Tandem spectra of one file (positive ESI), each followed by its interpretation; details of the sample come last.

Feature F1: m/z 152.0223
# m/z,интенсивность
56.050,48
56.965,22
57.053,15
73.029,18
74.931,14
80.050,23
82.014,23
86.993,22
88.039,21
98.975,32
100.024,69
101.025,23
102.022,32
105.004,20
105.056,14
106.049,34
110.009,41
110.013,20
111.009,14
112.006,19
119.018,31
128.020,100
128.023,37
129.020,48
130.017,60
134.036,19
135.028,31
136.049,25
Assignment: Ion formula probably C4H7KN3O+. This ion alone may not settle the call. Much of the strong signal is not assigned to this ion. tR 0.3 min.

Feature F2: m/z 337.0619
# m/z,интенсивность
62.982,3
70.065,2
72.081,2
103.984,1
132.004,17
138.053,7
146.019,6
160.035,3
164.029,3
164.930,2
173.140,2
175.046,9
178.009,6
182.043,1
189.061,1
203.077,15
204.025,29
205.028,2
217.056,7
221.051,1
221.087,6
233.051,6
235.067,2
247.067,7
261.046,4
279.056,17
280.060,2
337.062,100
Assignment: Low-mass fragments fit 72.081 C4H10N+, 70.065 C4H8N+. Formula: undetermined. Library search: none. tR 0.3 min.

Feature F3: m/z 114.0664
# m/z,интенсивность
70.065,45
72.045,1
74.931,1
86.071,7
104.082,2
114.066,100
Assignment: Composition C4H8N3O+; not identified further. tR 0.3 min.

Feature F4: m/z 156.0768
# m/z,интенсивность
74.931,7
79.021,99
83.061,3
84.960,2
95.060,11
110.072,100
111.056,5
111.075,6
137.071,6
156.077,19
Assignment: [M+H]+ of C6H9N3O2, probably histidine, NC(Cc1c[nH]cn1)C(=O)O. Likely class: Carboxylic acids and derivatives. tR 0.3 min.
Peaks: 156.077: C6H10N3O2+ precursor | 111.056: C5H7N2O+ (CH3NO lost) | 110.072: C5H8N3+ histidine immonium | 95.060: C5H7N2+ (CH3NO2 lost)
Ranked candidates for C6H9N3O2 [M+H]+: 0.89 histidine, NC(Cc1c[nH]cn1)C(=O)O | 0.11 none of these

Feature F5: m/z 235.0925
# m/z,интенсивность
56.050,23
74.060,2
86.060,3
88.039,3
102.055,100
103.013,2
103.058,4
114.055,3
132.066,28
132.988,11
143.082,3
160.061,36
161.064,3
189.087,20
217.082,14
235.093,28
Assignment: [M+H]+ of C8H14N2O6, probably Ethylenediaminetriacetic acid, O=C(O)CNCCN(CC(=O)O)CC(=O)O. Likely class: Carboxylic acids and derivatives. tR 0.3 min.
Peaks: 235.093: C8H15N2O6+ precursor | 217.082: C8H13N2O5+ (H2O lost) | 189.087: C7H13N2O4+ (CH2O2 lost) | 160.061: C6H10NO4+ (piece *CCN(CC(=O)O)CC(=O)O) | 132.988: C2HN2O5+ | 132.066: C5H10NO3+ | 102.055: C4H8NO2+ (piece *CCNCC(=O)O) | 56.050: C3H6N+
Ranked candidates for C8H14N2O6 [M+H]+: 0.71 Ethylenediaminetriacetic acid, O=C(O)CNCCN(CC(=O)O)CC(=O)O | 0.29 none of these

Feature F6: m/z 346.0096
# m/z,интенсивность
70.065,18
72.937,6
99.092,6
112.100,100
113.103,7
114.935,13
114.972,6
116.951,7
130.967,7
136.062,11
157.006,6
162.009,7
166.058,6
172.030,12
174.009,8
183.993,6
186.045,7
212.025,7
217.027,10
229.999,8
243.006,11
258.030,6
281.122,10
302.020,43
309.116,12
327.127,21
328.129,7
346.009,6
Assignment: Precursor loses CO2 to 302.020. Low-mass fragments fit 136.062 C5H6N5+, 99.092 C5H11N2+, 70.065 C4H8N+. Formula: undetermined. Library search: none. tR 0.3 min.

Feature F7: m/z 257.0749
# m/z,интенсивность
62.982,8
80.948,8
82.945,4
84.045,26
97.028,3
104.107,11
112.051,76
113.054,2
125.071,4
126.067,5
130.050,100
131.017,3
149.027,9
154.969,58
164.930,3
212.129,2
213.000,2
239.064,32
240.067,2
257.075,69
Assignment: Ion C8H14N2NaO6+, likely [M+Na]+ of C8H14N2O6; structure open. Likely class: Carboxylic acids and derivatives. This scan alone may not settle the call. tR 0.3 min.
Peaks: 257.075: C8H14N2NaO6+ precursor | 239.064: C8H12N2NaO5+ (H2O lost) | 154.969: C2N2NaO5+ | 130.050: C5H8NO3+ | 104.107: C5H14NO+ | 84.045: C4H6NO+
Ranked candidates for C8H14N2O6 [M+Na]+: 0.45 Ethylenediaminetriacetic acid, O=C(O)CNCCN(CC(=O)O)CC(=O)O | 0.55 none of these

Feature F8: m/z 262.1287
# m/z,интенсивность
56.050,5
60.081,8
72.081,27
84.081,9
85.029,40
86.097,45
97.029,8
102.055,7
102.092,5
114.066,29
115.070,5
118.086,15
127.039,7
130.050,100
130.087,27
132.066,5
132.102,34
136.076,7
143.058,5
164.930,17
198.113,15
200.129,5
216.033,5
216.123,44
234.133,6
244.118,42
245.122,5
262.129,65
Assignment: Ion C11H20NO6+, likely [M+H]+ of C11H19NO6; structure open. Likely class: Fatty Acyls. This scan alone may not settle the call. tR 0.3 min.
Peaks: 262.129: C11H20NO6+ precursor | 244.118: C11H18NO5+ (H2O lost) | 234.133: C10H20NO5+ (CO lost) | 216.123: C10H18NO4+ (CH2O2 lost) | 200.129: C10H18NO3+ (CH2O3 lost) | 198.113: C10H16NO3+ (CH2O2 + H2O lost) | 136.076: C8H10NO+ | 132.102: C6H14NO2+ | 132.066: C5H10NO3+ | 130.087: C6H12NO2+ | 130.050: C5H8NO3+ | 127.039: C6H7O3+ | 118.086: C5H12NO2+ | 102.092: C5H12NO+ | 102.055: C4H8NO2+ | 97.029: C5H5O2+ | 86.097: C5H12N+ | 85.029: C4H5O2+ | 84.081: C5H10N+ | 72.081: C4H10N+ | 60.081: C3H10N+ | 56.050: C3H6N+

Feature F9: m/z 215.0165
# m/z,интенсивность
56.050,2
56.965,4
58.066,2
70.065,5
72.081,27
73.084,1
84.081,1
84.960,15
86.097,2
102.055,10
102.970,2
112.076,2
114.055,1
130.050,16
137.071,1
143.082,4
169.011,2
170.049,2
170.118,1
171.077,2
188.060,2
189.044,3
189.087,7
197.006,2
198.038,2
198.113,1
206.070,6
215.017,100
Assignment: Formula: undetermined. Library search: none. tR 0.4 min.

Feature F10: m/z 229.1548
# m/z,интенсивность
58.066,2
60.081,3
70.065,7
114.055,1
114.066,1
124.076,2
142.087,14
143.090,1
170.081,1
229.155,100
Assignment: [M]+ of C11H21N2O3, probably Tmap, CC(C(=O)N1CCCC1C(=O)[O-])[N+](C)(C)C. Likely class: Carboxylic acids and derivatives. tR 0.4 min.
Peaks: 229.155: C11H21N2O3+ precursor | 170.081: C8H12NO3+ (C3H9N lost) | 142.087: C7H12NO2+ (C4H9NO lost) | 124.076: C7H10NO+ | 114.055: C5H8NO2+ | 70.065: C4H8N+ pyrrolinium (proline/pyrrolidine immonium) | 60.081: C3H10N+ protonated trimethylamine | 58.066: C3H8N+
Ranked candidates for C11H20N2O3 [M]+: 0.71 Tmap, CC(C(=O)N1CCCC1C(=O)[O-])[N+](C)(C)C | 0.29 none of these

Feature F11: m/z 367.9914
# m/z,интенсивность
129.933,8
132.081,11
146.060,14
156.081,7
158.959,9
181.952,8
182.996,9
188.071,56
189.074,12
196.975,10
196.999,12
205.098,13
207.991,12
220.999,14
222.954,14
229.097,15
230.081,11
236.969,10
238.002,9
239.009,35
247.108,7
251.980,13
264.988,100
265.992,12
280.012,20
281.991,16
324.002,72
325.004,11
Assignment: Reads as metal adduct ion. This scan alone may not settle the call. tR 0.4 min.

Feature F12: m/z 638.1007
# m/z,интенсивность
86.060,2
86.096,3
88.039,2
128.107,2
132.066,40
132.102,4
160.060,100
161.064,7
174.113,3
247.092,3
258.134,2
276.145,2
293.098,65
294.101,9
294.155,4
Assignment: Low-mass fragments fit 160.060 C6H10NO4+, 132.066 C5H10NO3+. Formula: undetermined. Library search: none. tR 0.4 min.

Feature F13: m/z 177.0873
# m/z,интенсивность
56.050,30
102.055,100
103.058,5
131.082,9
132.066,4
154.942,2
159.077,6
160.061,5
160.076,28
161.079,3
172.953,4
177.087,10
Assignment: [M+H]+ of C6H12N2O4; best candidate, uncertain: Ethylenediaminediacetic acid, O=C(O)CNCCNCC(=O)O. Likely class: Carboxylic acids and derivatives. tR 0.4 min.
Peaks: 177.087: C6H13N2O4+ precursor | 160.061: C6H10NO4+ (NH3 lost) | 159.077: C6H11N2O3+ (H2O lost) | 132.066: C5H10NO3+ (CH3NO lost) | 131.082: C5H11N2O2+ (CH2O2 lost) | 102.055: C4H8NO2+ (C2H5NO2 lost) | 56.050: C3H6N+
Ranked candidates for C6H12N2O4 [M+H]+: 0.61 Ethylenediaminediacetic acid, O=C(O)CNCCNCC(=O)O | 0.11 2-[2-aminoethyl(carboxymethyl)amino]acetic acid, NCCN(CC(=O)O)CC(=O)O | 0.28 none of these

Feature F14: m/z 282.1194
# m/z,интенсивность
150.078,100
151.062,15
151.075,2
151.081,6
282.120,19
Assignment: Ion formula probably C11H16N5O4+. Likely class: Purine nucleosides. tR 0.5 min.
Peaks: 282.120: C11H16N5O4+ precursor | 151.062: C6H7N4O+ | 150.078: C6H8N5+

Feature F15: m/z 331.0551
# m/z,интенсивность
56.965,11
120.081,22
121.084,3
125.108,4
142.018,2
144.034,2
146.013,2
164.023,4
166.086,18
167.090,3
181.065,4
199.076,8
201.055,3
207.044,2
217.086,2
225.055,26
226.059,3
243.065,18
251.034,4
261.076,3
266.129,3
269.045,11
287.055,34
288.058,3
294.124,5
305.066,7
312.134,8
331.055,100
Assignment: Reads as metal adduct ion. tR 0.5 min.

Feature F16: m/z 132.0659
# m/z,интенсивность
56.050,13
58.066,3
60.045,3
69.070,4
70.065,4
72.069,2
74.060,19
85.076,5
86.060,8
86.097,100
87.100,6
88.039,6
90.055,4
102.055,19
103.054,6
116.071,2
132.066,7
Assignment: Ion formula probably C5H10NO3+. Much of the strong signal is not assigned to this ion. tR 0.5 min.

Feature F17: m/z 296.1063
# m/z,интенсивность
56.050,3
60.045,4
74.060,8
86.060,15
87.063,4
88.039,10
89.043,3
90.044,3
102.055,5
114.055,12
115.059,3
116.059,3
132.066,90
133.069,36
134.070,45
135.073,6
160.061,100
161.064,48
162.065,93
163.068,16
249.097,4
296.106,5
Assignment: Low-mass fragments fit 132.066 C5H10NO3+, 114.055 C5H8NO2+, 88.039 C3H6NO2+, 86.060 C4H8NO+, 74.060 C3H8NO+. Formula: undetermined. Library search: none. tR 0.6 min.

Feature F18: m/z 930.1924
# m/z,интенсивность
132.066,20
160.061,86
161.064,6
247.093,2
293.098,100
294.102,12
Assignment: Low-mass fragments fit 160.061 C6H10NO4+, 132.066 C5H10NO3+. Formula: undetermined. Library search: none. tR 0.7 min.

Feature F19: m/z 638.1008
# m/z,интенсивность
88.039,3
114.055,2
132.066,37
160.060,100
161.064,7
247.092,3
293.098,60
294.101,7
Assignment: Low-mass fragments fit 160.060 C6H10NO4+, 132.066 C5H10NO3+. Formula: undetermined. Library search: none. tR 0.8 min.

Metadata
Organism or sample type: Homo sapiens
Mass spectrometer: Q Exactive
Study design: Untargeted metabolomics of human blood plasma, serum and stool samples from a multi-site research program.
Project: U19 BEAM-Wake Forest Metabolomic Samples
